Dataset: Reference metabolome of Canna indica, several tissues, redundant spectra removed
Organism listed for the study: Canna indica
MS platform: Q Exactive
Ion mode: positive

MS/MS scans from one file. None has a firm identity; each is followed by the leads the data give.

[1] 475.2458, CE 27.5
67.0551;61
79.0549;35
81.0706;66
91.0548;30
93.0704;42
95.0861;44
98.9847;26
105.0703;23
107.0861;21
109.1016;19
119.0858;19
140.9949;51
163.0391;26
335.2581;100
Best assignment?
By mass alone: 119.0858 C9H11+, 109.1016 C8H13+, 107.0861 C8H11+, 105.0703 C8H9+, 95.0861 C7H11+, 93.0704 C7H9+, 91.0548 C7H7+, 81.0706 C6H9+, 79.0549 C6H7+.

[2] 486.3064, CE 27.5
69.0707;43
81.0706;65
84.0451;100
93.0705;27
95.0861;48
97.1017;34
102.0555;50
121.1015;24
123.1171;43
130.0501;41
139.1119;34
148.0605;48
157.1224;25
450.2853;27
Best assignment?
C25H44NO8+; most likely C25H43NO8 as [M+H]+. No structure assigned. (p = 0.83).
Peak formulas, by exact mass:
69.0707 = C5H9+
81.0706 = C6H9+
84.0451 = C4H6NO+
93.0705 = C7H9+
95.0861 = C7H11+
97.1017 = C7H13+
102.0555 = C4H8NO2+
121.1015 = C9H13+
123.1171 = C9H15+
130.0501 = C5H8NO3+
139.1119 = C9H15O+
148.0605 = C5H10NO4+
157.1224 = C9H17O2+
450.2853 = C25H40NO6+ (loss of 2 H2O)

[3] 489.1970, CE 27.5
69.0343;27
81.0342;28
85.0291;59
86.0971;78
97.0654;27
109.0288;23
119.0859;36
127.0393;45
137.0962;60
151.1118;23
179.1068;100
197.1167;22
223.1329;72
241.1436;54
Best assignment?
By mass alone: 151.1118 C10H15O+, 137.0962 C9H13O+, 127.0393 C6H7O3+, 119.0859 C9H11+, 109.0288 C6H5O2+, 97.0654 C6H9O+, 86.0971 C5H12N+, 85.0291 C4H5O2+, 81.0342 C5H5O+.

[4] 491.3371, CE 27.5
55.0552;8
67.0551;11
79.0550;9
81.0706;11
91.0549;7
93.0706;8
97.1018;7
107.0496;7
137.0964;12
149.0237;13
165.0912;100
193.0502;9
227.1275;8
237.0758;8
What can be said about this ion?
C29H47O6+; most likely C29H46O6 as [M+H]+. No structure assigned. (p = 0.76).
Peak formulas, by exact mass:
55.0552 = C4H7+
67.0551 = C5H7+
79.0550 = C6H7+
81.0706 = C6H9+
91.0549 = C7H7+
93.0706 = C7H9+
97.1018 = C7H13+
107.0496 = C7H7O+
137.0964 = C9H13O+
149.0237 = C8H5O3+
165.0912 = C10H13O2+
193.0502 = C10H9O4+
237.0758 = C12H13O5+
Chance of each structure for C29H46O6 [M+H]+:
0.09 Cc1c(C)c2c(c(C)c1O)CCC(C)(CCCC(C)CCCC(C)CCCC(C(=O)O)C(=O)O)O2 (in silico)
0.04 Cc1c(C)c2c(c(C)c1O)CCC(C)(CCCC(C)CCCC(CCCC(C)C(=O)O)C(=O)O)O2 (in silico)
0.03 Cc1c(C)c2c(c(C)c1O)CCC(C)(CCCC(CCCC(C)CCCC(C)C(=O)O)C(=O)O)O2 (in silico)
0.84 none of these

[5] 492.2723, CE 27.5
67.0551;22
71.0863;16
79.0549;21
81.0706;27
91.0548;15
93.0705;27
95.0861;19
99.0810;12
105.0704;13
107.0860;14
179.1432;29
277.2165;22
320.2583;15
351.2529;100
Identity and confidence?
Tentative composition C23H43NO8P+. Class: Glycerophospholipids. (p = 0.78).
Peak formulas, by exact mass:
67.0551 = C5H7+
71.0863 = C5H11+
79.0549 = C6H7+
81.0706 = C6H9+
91.0548 = C7H7+
93.0705 = C7H9+
95.0861 = C7H11+
99.0810 = C6H11O+
105.0704 = C8H9+
107.0860 = C8H11+
179.1432 = C12H19O+
277.2165 = C18H29O2+

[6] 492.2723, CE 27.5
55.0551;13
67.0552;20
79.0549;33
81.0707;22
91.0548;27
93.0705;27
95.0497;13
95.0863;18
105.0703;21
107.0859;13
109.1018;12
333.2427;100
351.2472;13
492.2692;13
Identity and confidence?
Tentative composition C23H43NO8P+. (p = 0.78).
Peak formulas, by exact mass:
55.0551 = C4H7+
67.0552 = C5H7+
79.0549 = C6H7+
81.0707 = C6H9+
91.0548 = C7H7+
93.0705 = C7H9+
95.0497 = C6H7O+
95.0863 = C7H11+
105.0703 = C8H9+
107.0859 = C8H11+
109.1018 = C8H13+
333.2427 = C21H33O3+ (loss of C2H10NO5P)
492.2692 = precursor

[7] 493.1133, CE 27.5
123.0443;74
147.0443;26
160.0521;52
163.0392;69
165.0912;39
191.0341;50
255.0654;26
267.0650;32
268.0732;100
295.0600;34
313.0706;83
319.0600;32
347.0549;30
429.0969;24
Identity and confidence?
Tentatively O=C(O)C=Cc1ccc2c(c1)OC(c1cc(O)c(O)cc1C=CC(=O)O)C(c1ccc(O)c(O)c1)O2 or a related isomer (C26H20O10, [M+H]+). (p = 0.50).
Peak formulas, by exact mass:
123.0443 = C7H7O2+
147.0443 = C9H7O2+
160.0521 = C10H8O2+•
163.0392 = C9H7O3+
165.0912 = C10H13O2+
191.0341 = C10H7O4+
255.0654 = C15H11O4+
268.0732 = C16H12O4+•
Chance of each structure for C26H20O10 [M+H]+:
0.12 O=C(O)C=Cc1ccc2c(c1)OC(c1cc(O)c(O)cc1C=CC(=O)O)C(c1ccc(O)c(O)c1)O2
0.07 O=C(O)C=Cc1ccc2c(c1)OC(c1ccc(O)c(O)c1)C(c1cc(O)c(O)cc1C=CC(=O)O)O2
0.81 none of these

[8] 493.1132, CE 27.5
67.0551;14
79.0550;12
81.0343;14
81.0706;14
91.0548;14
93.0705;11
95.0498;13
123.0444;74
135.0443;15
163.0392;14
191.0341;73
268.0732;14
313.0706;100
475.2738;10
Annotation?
Tentative composition C26H21O10+. (p = 0.63).
Peak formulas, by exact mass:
67.0551 = C5H7+
79.0550 = C6H7+
81.0343 = C5H5O+
81.0706 = C6H9+
91.0548 = C7H7+
93.0705 = C7H9+
95.0498 = C6H7O+
123.0444 = C7H7O2+
135.0443 = C8H7O2+
163.0392 = C9H7O3+
191.0341 = C10H7O4+
268.0732 = C16H12O4+•
Chance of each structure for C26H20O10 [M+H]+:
0.10 isosalvianolic acid C, O=C(C=Cc1ccc(O)c2c1C=Cc1cc(O)c(O)cc1O2)OC(Cc1ccc(O)c(O)c1)C(=O)O
0.09 Salvianolic acid C, O=C(C=Cc1ccc(O)c2oc(-c3ccc(O)c(O)c3)cc12)OC(Cc1ccc(O)c(O)c1)C(=O)O
0.06 O=C(C=Cc1ccc2c(c1)OC(c1ccc(O)c(O)c1)C(C(=O)O)O2)OC=Cc1ccc(O)c(O)c1
0.04 O=C(C=Cc1ccc2c(c1)OC(C(=O)O)C(c1ccc(O)c(O)c1)O2)OC=Cc1ccc(O)c(O)c1
0.71 none of these

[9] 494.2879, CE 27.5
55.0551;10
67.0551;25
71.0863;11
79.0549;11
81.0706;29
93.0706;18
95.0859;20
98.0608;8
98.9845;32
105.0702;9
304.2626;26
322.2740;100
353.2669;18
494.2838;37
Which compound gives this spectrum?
By mass alone: 105.0702 C8H9+, 98.0608 C5H8NO+, 95.0859 C7H11+, 93.0706 C7H9+, 81.0706 C6H9+, 79.0549 C6H7+, 71.0863 C5H11+.

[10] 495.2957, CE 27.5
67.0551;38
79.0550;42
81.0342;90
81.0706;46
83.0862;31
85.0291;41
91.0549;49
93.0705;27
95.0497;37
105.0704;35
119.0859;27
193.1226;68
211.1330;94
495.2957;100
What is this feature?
Tentative composition C27H43O8+. (p = 0.83).
Peak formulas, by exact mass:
67.0551 = C5H7+
79.0550 = C6H7+
81.0342 = C5H5O+
81.0706 = C6H9+
83.0862 = C6H11+
85.0291 = C4H5O2+
91.0549 = C7H7+
93.0705 = C7H9+
95.0497 = C6H7O+
105.0704 = C8H9+
119.0859 = C9H11+
193.1226 = C12H17O2+
211.1330 = C12H19O3+
495.2957 = precursor

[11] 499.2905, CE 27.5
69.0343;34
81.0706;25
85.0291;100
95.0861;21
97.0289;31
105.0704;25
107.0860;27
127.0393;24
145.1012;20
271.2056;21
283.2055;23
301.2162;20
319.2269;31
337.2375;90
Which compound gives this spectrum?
C26H43O9+; most likely C26H42O9 as [M+H]+. No structure assigned. (p = 0.90).
Peak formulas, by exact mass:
69.0343 = C4H5O+
81.0706 = C6H9+
85.0291 = C4H5O2+
95.0861 = C7H11+
97.0289 = C5H5O2+
105.0704 = C8H9+
107.0860 = C8H11+
127.0393 = C6H7O3+
145.1012 = C11H13+
319.2269 = C20H31O3+ (loss of C6H12O6)
337.2375 = C20H33O4+ (loss of C6H10O5)

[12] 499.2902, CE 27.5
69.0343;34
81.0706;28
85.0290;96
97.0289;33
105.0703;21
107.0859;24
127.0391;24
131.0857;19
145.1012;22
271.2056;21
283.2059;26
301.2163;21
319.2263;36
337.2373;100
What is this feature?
C26H43O9+; most likely C26H42O9 as [M+H]+. No structure assigned. (p = 0.90).
Peak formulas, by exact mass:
69.0343 = C4H5O+
81.0706 = C6H9+
85.0290 = C4H5O2+
97.0289 = C5H5O2+
105.0703 = C8H9+
107.0859 = C8H11+
127.0391 = C6H7O3+
131.0857 = C10H11+
145.1012 = C11H13+
301.2163 = C20H29O2+ (loss of C6H14O7)

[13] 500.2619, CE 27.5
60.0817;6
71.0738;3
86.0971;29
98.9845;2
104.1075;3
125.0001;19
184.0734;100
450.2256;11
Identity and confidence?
Ranked ion formulas (unconfirmed): C21H43NO10P+, score 0.55; C26H39NNaO7+, score 0.34. Under C21H43NO10P+: fragment formulas: 450.2256 C20H37NO8P+, 184.0734 C5H15NO4P+, 125.0001 C2H6O4P+, 86.0971 C5H12N+, 60.0817 C3H10N+.

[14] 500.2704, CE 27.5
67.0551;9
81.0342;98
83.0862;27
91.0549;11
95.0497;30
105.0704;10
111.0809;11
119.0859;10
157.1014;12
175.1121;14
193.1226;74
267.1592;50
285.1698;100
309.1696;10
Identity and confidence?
C21H42NO12+; most likely C21H38O12 as [M+NH4]+. No structure assigned. (p = 0.92).
Peak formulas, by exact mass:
67.0551 = C5H7+
81.0342 = C5H5O+
83.0862 = C6H11+
91.0549 = C7H7+
95.0497 = C6H7O+
105.0704 = C8H9+
111.0809 = C7H11O+
119.0859 = C9H11+
157.1014 = C12H13+
175.1121 = C12H15O+
193.1226 = C12H17O2+
267.1592 = C15H23O4+

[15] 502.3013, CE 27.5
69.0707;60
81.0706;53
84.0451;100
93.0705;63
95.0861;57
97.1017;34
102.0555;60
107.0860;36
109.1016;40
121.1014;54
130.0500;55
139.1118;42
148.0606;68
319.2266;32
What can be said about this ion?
Tentative composition C25H44NO9+. (p = 0.63).
Peak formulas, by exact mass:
69.0707 = C5H9+
81.0706 = C6H9+
84.0451 = C4H6NO+
93.0705 = C7H9+
95.0861 = C7H11+
97.1017 = C7H13+
102.0555 = C4H8NO2+
107.0860 = C8H11+
109.1016 = C8H13+
121.1014 = C9H13+
130.0500 = C5H8NO3+
139.1118 = C9H15O+
148.0606 = C5H10NO4+

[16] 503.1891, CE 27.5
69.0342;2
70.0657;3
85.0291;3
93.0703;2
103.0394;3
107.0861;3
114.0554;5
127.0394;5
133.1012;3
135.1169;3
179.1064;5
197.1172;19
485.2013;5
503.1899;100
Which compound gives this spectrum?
By mass alone: 135.1169 C10H15+, 133.1012 C10H13+, 127.0394 C6H7O3+, 114.0554 C5H8NO2+, 107.0861 C8H11+, 103.0394 C4H7O3+, 93.0703 C7H9+, 85.0291 C4H5O2+, 70.0657 C4H8N+, 69.0342 C4H5O+.

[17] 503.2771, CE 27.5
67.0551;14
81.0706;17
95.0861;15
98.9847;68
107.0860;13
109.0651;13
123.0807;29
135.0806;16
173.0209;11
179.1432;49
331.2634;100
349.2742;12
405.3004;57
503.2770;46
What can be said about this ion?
Tentative composition C25H44O8P+. (p = 0.56).
Peak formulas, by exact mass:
67.0551 = C5H7+
81.0706 = C6H9+
95.0861 = C7H11+
98.9847 = H4O4P+
107.0860 = C8H11+
109.0651 = C7H9O+
123.0807 = C8H11O+
135.0806 = C9H11O+
173.0209 = C3H10O6P+
179.1432 = C12H19O+
331.2634 = C22H35O2+ (loss of C3H9O6P)
349.2742 = C22H37O3+ (loss of C3H7O5P)
405.3004 = C25H41O4+ (loss of H3PO4)
503.2770 = precursor

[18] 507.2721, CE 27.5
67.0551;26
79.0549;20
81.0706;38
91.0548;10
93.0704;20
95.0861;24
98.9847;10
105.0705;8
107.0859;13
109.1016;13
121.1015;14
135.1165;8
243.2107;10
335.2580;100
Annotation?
Composition C24H44O9P+; not identified further. (p = 0.99).
Peak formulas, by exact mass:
67.0551 = C5H7+
79.0549 = C6H7+
81.0706 = C6H9+
91.0548 = C7H7+
93.0704 = C7H9+
95.0861 = C7H11+
98.9847 = H4O4P+
105.0705 = C8H9+
107.0859 = C8H11+
109.1016 = C8H13+
121.1015 = C9H13+
135.1165 = C10H15+
243.2107 = C18H27+

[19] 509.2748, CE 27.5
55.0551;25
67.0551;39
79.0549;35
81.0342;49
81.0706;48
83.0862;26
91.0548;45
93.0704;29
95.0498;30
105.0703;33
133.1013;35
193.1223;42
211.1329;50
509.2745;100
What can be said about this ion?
Tentative composition C27H41O9+. (p = 0.79).
Peak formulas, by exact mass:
55.0551 = C4H7+
67.0551 = C5H7+
79.0549 = C6H7+
81.0342 = C5H5O+
81.0706 = C6H9+
83.0862 = C6H11+
91.0548 = C7H7+
93.0704 = C7H9+
95.0498 = C6H7O+
105.0703 = C8H9+
133.1013 = C10H13+
193.1223 = C12H17O2+
211.1329 = C12H19O3+
509.2745 = precursor

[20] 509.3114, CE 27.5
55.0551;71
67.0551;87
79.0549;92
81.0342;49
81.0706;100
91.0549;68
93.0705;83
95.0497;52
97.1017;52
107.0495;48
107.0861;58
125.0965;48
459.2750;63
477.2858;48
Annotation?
Tentative composition C28H45O8+. (p = 0.78).
Peak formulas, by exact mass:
55.0551 = C4H7+
67.0551 = C5H7+
79.0549 = C6H7+
81.0342 = C5H5O+
81.0706 = C6H9+
91.0549 = C7H7+
93.0705 = C7H9+
95.0497 = C6H7O+
97.1017 = C7H13+
107.0495 = C7H7O+
107.0861 = C8H11+
125.0965 = C8H13O+
459.2750 = C27H39O6+ (loss of CH6O2)
477.2858 = C27H41O7+ (loss of CH4O)

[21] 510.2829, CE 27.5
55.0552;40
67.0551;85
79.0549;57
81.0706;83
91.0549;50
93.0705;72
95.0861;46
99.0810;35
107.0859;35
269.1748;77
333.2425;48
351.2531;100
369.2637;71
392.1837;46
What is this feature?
By mass alone: 107.0859 C8H11+, 99.0810 C6H11O+, 95.0861 C7H11+, 93.0705 C7H9+, 91.0549 C7H7+, 81.0706 C6H9+, 79.0549 C6H7+.

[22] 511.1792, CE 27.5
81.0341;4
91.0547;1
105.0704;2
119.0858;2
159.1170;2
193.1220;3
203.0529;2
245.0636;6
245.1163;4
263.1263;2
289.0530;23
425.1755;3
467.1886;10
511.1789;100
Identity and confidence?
C22H32NaO12+; most likely C22H32O12 as [M+Na]+. No structure assigned.

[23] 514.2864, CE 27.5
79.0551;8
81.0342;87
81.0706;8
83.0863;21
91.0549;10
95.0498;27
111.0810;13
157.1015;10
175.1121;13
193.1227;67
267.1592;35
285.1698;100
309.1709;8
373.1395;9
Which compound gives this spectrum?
C22H44NO12+; most likely C22H40O12 as [M+NH4]+. No structure assigned. (p = 0.96).
Peak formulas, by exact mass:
79.0551 = C6H7+
81.0342 = C5H5O+
81.0706 = C6H9+
83.0863 = C6H11+
91.0549 = C7H7+
95.0498 = C6H7O+
111.0810 = C7H11O+
157.1015 = C12H13+
175.1121 = C12H15O+
193.1227 = C12H17O2+
267.1592 = C15H23O4+

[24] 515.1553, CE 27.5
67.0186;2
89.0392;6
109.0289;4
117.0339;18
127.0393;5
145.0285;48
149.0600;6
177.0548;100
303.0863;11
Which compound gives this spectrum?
Tentative composition C26H27O11+. Class: Cinnamic acids and derivatives. (p = 0.90).
Peak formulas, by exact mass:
89.0392 = C7H5+
109.0289 = C6H5O2+
117.0339 = C8H5O+
127.0393 = C6H7O3+
145.0285 = C9H5O2+
149.0600 = C9H9O2+
177.0548 = C10H9O3+
Chance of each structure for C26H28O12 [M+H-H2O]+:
0.09 COc1cc(C=CC(=O)OC2C(O)C(O)C(O)C(OC(=O)C=Cc3ccc(O)c(OC)c3)C2O)ccc1O
0.06 COc1cc(C=CC(=O)OC2C(O)C(O)C(OC(=O)C=Cc3ccc(O)c(OC)c3)C(O)C2O)ccc1O
0.85 none of these

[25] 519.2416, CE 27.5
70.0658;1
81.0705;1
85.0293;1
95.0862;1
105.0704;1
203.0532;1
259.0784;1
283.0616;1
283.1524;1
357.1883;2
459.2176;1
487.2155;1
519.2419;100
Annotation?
By mass alone: 105.0704 C8H9+, 95.0862 C7H11+, 81.0705 C6H9+, 70.0658 C4H8N+.

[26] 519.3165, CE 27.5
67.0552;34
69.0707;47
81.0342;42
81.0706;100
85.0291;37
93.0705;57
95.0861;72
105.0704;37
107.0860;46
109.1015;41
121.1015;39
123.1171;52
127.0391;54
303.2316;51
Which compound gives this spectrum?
Ranked ion formulas (unconfirmed): C26H47O10+, score 0.66. If right, neutral C26H46O10, [M+H]+. Under C26H47O10+: fragment formulas: 127.0391 C6H7O3+, 123.1171 C9H15+, 121.1015 C9H13+, 109.1015 C8H13+, 107.0860 C8H11+, 105.0704 C8H9+, 95.0861 C7H11+, 93.0705 C7H9+, 85.0291 C4H5O2+, 81.0706 C6H9+, 81.0342 C5H5O+, 69.0707 C5H9+, 67.0552 C5H7+.

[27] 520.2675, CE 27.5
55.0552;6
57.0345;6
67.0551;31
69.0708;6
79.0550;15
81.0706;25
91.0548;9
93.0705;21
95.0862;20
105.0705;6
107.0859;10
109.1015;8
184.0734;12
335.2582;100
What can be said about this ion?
Tentatively the lipid LPS 18:3 (C24H42NO9P, [M+H]+). (p = 0.50).
Peak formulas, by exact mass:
55.0552 = C4H7+
57.0345 = C3H5O+
67.0551 = C5H7+
69.0708 = C5H9+
79.0550 = C6H7+
81.0706 = C6H9+
91.0548 = C7H7+
93.0705 = C7H9+
95.0862 = C7H11+
105.0705 = C8H9+
107.0859 = C8H11+
109.1015 = C8H13+
184.0734 = C5H15NO4P+
335.2582 = C21H35O3+ (loss of C3H8NO6P)

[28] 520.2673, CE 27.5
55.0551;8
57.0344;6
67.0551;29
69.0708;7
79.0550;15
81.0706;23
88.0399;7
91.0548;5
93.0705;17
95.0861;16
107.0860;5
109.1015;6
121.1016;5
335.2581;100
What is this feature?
Composition C24H43NO9P+; not identified further.

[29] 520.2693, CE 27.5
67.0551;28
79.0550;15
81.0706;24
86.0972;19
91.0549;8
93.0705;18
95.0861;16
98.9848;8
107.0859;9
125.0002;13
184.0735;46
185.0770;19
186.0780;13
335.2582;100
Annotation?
Tentatively the lipid LPS 18:3 (C24H42NO9P, [M+H]+). (p = 0.51).
Peak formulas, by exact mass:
67.0551 = C5H7+
79.0550 = C6H7+
81.0706 = C6H9+
86.0972 = C5H12N+
91.0549 = C7H7+
93.0705 = C7H9+
95.0861 = C7H11+
98.9848 = H4O4P+
107.0859 = C8H11+
125.0002 = C2H6O4P+
184.0735 = C5H15NO4P+
335.2582 = C21H35O3+ (loss of C3H8NO6P)
